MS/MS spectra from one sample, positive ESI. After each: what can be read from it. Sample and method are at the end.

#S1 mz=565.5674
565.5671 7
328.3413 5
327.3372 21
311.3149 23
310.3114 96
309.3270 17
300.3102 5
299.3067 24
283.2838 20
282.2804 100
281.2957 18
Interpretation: Likely N-[2-(hexadecanoylamino)ethyl]octadecanamide, CCCCCCCCCCCCCCCCCC(=O)NCCNC(=O)CCCCCCCCCCCCCCC or a close isomer (C36H72N2O2, [M+H]+). Class: Fatty Acyls. (p = 0.73). RT = 604 s.
Annotated peaks: 281.2957 C18H37N2+; 282.2804 C18H36NO+; 299.3067 C18H39N2O+; 309.3270 C20H41N2+; 310.3114 C20H40NO+; 327.3372 C20H43N2O+; 565.5671 precursor
Structure candidates for C36H72N2O2 [M+H]+, most likely first: N-[2-(hexadecanoylamino)ethyl]octadecanamide, CCCCCCCCCCCCCCCCCC(=O)NCCNC(=O)CCCCCCCCCCCCCCC 73%; something else 27%

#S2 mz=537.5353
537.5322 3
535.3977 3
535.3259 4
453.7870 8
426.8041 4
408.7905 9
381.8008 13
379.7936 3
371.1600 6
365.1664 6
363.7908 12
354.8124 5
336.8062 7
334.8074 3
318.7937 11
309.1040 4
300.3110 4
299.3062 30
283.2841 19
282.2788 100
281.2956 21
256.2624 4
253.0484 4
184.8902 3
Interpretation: [M+H]+ of C34H68N2O2; a weak lead is N-[2-(hexadecanoylamino)ethyl]hexadecanamide, CCCCCCCCCCCCCCCC(=O)NCCNC(=O)CCCCCCCCCCCCCCC or something close to it. (p = 0.64). RT = 632 s.
Annotated peaks: 281.2956 C18H37N2+; 282.2788 C18H36NO+; 299.3062 C18H39N2O+; 537.5322 precursor
Structure candidates for C34H68N2O2 [M+H]+, most likely first: N-[2-(hexadecanoylamino)ethyl]hexadecanamide, CCCCCCCCCCCCCCCC(=O)NCCNC(=O)CCCCCCCCCCCCCCC 64%; something else 36%

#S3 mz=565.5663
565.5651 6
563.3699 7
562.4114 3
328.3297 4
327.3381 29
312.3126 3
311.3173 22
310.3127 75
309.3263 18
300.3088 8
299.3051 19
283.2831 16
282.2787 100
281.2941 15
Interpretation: Likely N-[2-(hexadecanoylamino)ethyl]octadecanamide, CCCCCCCCCCCCCCCCCC(=O)NCCNC(=O)CCCCCCCCCCCCCCC or a close isomer (C36H72N2O2, [M+H]+). (p = 0.73). RT = 638 s.
Annotated peaks: 282.2787 C18H36NO+; 309.3263 C20H41N2+; 310.3127 C20H40NO+; 327.3381 C20H43N2O+; 565.5651 precursor
Structure candidates for C36H72N2O2 [M+H]+, most likely first: N-[2-(hexadecanoylamino)ethyl]octadecanamide, CCCCCCCCCCCCCCCCCC(=O)NCCNC(=O)CCCCCCCCCCCCCCC 73%; something else 27%

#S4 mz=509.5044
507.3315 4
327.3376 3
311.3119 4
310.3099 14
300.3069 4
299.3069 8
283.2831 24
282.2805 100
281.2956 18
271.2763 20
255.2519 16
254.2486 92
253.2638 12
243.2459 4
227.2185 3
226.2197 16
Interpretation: [M+H]+ of C32H64N2O2; a weak lead is N-[2-(tetradecanoylamino)ethyl]hexadecanamide, CCCCCCCCCCCCCCCC(=O)NCCNC(=O)CCCCCCCCCCCCC or something close to it. (p = 0.50). RT = 642 s.
Annotated peaks: 253.2638 C16H33N2+; 254.2486 C16H32NO+; 271.2763 C16H35N2O+; 281.2956 C18H37N2+; 282.2805 C18H36NO+; 299.3069 C18H39N2O+; 310.3099 C20H40NO+
Structure candidates for C32H64N2O2 [M+H]+, most likely first: N-[2-(tetradecanoylamino)ethyl]hexadecanamide, CCCCCCCCCCCCCCCC(=O)NCCNC(=O)CCCCCCCCCCCCC 50%; something else 50%

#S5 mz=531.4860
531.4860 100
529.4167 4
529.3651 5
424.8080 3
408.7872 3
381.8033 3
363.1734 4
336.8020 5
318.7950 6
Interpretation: The ion is C32H64N2NaO2+. This ion alone may not settle the call. RT = 645 s

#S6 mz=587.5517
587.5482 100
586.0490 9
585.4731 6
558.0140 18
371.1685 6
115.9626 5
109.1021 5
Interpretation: The ion is C36H72N2NaO2+. This ion alone may not settle the call. RT = 647 s

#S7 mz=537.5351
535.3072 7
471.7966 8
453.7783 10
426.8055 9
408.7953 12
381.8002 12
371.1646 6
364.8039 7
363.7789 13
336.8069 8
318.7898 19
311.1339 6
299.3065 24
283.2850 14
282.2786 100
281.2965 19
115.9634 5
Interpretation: [M+H]+ of C34H68N2O2; a weak lead is N-[2-(hexadecanoylamino)ethyl]hexadecanamide, CCCCCCCCCCCCCCCC(=O)NCCNC(=O)CCCCCCCCCCCCCCC or something close to it. (p = 0.59). RT = 667 s.
Annotated peaks: 281.2965 C18H37N2+; 282.2786 C18H36NO+; 299.3065 C18H39N2O+
Structure candidates for C34H68N2O2 [M+H]+, most likely first: N-[2-(hexadecanoylamino)ethyl]hexadecanamide, CCCCCCCCCCCCCCCC(=O)NCCNC(=O)CCCCCCCCCCCCCCC 59%; something else 41%

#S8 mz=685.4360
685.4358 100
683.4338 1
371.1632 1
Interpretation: The ion is C42H63NaO4P+. This ion alone may not settle the call. RT = 677 s

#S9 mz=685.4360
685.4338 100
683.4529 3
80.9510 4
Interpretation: The ion is C42H63NaO4P+. This ion alone may not settle the call. RT = 684 s

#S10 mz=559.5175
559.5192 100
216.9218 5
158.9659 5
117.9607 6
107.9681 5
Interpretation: Reads as inorganic or metal-containing ion. (p = 0.65). RT = 685 s

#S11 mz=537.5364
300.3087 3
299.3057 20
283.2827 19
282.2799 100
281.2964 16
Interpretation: [M+H]+ of C34H68N2O2; a weak lead is N-[2-(hexadecanoylamino)ethyl]hexadecanamide, CCCCCCCCCCCCCCCC(=O)NCCNC(=O)CCCCCCCCCCCCCCC or something close to it. Class: Fatty Acyls. (p = 0.68). RT = 692 s.
Annotated peaks: 281.2964 C18H37N2+; 282.2799 C18H36NO+; 299.3057 C18H39N2O+
Structure candidates for C34H68N2O2 [M+H]+, most likely first: N-[2-(hexadecanoylamino)ethyl]hexadecanamide, CCCCCCCCCCCCCCCC(=O)NCCNC(=O)CCCCCCCCCCCCCCC 68%; something else 32%

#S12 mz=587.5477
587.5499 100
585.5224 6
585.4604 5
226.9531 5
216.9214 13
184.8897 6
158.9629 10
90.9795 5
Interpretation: Reads as inorganic or metal-containing ion. (p = 0.80). RT = 714 s

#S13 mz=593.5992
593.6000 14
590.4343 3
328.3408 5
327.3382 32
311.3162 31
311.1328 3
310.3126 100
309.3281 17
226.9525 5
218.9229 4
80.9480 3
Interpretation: Likely CCCCCCCCCCCCCCCCCC(=O)NCCNC(=O)CCCCCCCCCCCCCCCCC or a close isomer (C38H76N2O2, [M+H]+). Class: Fatty Acyls. (p = 0.75). RT = 721 s.
Annotated peaks: 309.3281 C20H41N2+; 310.3126 C20H40NO+; 327.3382 C20H43N2O+; 593.6000 precursor
Structure candidates for C38H76N2O2 [M+H]+, most likely first: CCCCCCCCCCCCCCCCCC(=O)NCCNC(=O)CCCCCCCCCCCCCCCCC 75%; something else 25%

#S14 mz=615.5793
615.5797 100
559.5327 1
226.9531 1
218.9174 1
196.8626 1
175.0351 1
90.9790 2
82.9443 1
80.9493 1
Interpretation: The ion is C38H76N2NaO2+. This ion alone may not settle the call. RT = 723 s

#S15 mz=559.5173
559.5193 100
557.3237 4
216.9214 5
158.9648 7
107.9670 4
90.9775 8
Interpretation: Reads as inorganic or metal-containing ion. (p = 0.65). RT = 724 s

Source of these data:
Sample origin: Acinonyx jubatus
Acquired on: maXis
Preparation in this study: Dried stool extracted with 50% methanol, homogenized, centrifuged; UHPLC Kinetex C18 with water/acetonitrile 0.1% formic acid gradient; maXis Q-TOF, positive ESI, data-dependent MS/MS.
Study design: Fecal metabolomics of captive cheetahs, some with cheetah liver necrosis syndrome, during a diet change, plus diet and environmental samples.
Material: feces
Health: healthy
Treatment: Special Beef diet
Dataset: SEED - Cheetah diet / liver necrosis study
Keywords: cheetah, liver, diet, food, fecal
Accession: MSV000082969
